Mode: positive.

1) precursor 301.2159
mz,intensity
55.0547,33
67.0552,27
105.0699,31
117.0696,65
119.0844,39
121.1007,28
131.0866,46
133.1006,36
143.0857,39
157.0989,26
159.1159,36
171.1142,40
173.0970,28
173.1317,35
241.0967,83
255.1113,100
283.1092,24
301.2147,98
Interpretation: Composition C20H29O2+; not identified further. Eluted at 2747 s.

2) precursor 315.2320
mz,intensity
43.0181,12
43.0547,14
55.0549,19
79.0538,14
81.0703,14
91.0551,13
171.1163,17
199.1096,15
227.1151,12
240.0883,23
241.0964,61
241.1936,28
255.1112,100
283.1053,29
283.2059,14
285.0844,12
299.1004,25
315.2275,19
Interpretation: Tentative composition C21H31O2+. Some main peaks are unassigned, so the spectrum may be mixed. Eluted at 2735 s.

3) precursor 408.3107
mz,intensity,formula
46.0646,2,
121.0997,2,
135.1165,3,
159.1186,2,
211.1484,3,
213.1632,7,C16H21+
223.1490,3,
227.1412,2,
227.1775,3,
255.1695,2,
319.2410,10,C24H31+
337.2514,33,C24H33O+
338.2531,3,
355.2617,100,C24H35O2+
356.2639,5,
373.2728,27,C24H37O3+
374.2729,2,
408.3086,6,C24H42NO4+ (precursor)
Interpretation: [M+NH4]+ of C24H38O4; probably 7alpha-hydroxy-3-oxo-5beta-cholan-24-oate, CC(CCC(=O)O)C1CCC2C3C(O)CC4CC(=O)CCC4(C)C3CCC12C or a near isomer. Confidence 0.83. Eluted at 2747 s.
Chance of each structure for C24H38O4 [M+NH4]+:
12alpha-hydroxy-3-oxo-5beta-cholan-24-oate, CC(CCC(=O)O)C1CCC2C3CCC4CC(=O)CCC4(C)C3CC(O)C12C (28%)
7alpha-hydroxy-3-oxo-5beta-cholan-24-oate, CC(CCC(=O)O)C1CCC2C3C(O)CC4CC(=O)CCC4(C)C3CCC12C (21%)
CC(CCC(=O)O)C1CCC2C3CC(=O)C4CC(O)CCC4(C)C3CCC12C (3%)
not listed (48%)

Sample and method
Species: Homo sapiens
Instrument: 6545 Q-TOF LC/MS
Dataset: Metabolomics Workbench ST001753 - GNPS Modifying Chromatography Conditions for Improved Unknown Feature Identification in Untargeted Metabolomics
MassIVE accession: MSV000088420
